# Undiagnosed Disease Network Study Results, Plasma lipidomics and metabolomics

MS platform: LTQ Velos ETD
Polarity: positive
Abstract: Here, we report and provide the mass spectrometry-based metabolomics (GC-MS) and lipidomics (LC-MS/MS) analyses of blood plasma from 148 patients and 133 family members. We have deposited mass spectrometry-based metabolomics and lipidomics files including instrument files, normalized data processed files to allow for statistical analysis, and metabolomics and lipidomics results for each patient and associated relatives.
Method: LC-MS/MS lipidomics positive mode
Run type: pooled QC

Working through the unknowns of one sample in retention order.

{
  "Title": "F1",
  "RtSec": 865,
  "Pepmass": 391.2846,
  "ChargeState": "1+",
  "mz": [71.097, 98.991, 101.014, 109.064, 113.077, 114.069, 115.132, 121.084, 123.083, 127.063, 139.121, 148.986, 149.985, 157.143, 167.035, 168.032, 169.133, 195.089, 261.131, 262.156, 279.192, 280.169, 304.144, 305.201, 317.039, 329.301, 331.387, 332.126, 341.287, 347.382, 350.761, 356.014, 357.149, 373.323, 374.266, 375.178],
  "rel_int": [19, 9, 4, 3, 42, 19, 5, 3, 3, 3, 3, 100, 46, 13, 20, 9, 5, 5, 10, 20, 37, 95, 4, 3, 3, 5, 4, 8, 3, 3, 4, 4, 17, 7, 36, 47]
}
Tentative composition C24H39O4+. Much of the strong signal is not assigned to this ion.

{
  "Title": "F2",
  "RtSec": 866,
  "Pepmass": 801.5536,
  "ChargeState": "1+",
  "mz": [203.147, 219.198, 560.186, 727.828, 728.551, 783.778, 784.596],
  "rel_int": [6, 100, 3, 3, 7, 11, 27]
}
Likely formula C48H69N3O6 ([M+NH4]+, ion C48H73N4O6+). Likely class: Benzene and substituted derivatives. Another ion of the same compound would help confirm this. (p = 0.75).
Peak assignments: 219.198 C15H25N+•

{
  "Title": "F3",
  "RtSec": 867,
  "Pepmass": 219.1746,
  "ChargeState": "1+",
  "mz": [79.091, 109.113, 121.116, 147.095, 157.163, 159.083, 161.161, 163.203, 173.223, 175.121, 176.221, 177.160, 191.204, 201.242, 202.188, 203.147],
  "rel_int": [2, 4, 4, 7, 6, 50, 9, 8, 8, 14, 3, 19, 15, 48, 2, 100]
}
Tentative composition C15H23O+. A better scan would help confirm this.

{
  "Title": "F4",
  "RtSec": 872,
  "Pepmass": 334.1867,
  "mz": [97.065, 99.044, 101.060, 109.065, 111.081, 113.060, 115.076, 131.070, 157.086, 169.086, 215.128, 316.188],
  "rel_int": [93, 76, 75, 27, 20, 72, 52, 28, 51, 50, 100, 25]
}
Tentative composition C15H28NO7+. This spectrum alone may not be enough to confirm it. (p = 0.79).
Peak assignments: 97.065 C6H9O+; 99.044 C5H7O2+; 101.060 C5H9O2+; 109.065 C7H9O+; 111.081 C7H11O+; 113.060 C6H9O2+; 115.076 C6H11O2+; 131.070 C6H11O3+; 157.086 C8H13O3+; 169.086 C9H13O3+; 215.128 C11H19O4+

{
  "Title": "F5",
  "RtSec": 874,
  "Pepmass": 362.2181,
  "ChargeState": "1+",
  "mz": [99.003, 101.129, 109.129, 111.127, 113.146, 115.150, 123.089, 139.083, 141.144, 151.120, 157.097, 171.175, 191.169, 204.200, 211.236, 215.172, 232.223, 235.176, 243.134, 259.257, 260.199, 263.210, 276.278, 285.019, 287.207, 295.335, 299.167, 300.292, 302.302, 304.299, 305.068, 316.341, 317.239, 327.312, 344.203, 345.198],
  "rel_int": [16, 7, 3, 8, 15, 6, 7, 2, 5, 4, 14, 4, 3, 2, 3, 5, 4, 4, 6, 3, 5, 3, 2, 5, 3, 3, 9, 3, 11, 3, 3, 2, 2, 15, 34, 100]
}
The ion is C17H32NO7+. A better scan would help confirm this.

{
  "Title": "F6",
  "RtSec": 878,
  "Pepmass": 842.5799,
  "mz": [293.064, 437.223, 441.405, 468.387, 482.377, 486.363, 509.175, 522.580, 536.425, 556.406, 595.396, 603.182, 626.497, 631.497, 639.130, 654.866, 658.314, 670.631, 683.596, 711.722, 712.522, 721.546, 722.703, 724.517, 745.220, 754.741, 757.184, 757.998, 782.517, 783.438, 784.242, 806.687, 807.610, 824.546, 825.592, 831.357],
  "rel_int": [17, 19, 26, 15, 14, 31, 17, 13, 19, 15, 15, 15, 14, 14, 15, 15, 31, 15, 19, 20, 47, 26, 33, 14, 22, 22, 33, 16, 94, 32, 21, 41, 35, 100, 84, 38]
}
Tentative composition C50H76N5O6+. Another ion of the same compound would help confirm this.

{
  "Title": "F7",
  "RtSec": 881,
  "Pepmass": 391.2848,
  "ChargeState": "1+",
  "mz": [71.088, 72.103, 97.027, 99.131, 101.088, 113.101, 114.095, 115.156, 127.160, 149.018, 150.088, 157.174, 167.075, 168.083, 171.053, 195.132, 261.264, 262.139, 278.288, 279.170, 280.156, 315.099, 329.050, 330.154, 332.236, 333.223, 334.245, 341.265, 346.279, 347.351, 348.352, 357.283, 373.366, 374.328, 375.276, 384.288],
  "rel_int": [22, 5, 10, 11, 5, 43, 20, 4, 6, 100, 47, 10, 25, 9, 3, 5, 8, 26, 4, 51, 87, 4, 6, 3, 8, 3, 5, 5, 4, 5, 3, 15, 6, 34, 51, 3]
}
Tentative composition C24H39O4+. Much of the strong signal is not assigned to this ion.

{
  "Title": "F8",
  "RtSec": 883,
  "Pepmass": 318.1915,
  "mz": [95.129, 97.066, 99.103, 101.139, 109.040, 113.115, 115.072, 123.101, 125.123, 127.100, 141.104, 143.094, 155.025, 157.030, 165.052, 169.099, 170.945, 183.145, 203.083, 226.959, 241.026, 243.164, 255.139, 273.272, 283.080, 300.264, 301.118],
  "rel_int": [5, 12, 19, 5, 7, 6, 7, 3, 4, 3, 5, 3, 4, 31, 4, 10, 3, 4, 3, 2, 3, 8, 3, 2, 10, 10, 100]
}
The ion is C15H28NO6+. A better scan would help confirm this. Much of the strong signal is not assigned to this ion.
